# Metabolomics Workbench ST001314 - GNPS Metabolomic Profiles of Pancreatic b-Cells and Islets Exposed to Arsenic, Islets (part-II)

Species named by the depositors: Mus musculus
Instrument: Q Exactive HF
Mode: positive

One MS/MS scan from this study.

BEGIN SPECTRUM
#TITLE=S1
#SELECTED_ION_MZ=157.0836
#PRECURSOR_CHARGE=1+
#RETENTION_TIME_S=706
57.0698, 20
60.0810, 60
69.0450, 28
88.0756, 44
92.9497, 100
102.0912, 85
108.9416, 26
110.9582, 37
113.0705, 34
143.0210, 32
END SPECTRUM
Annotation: Ion formula probably C6H14NaO3+. This spectrum alone may not be enough to confirm it.
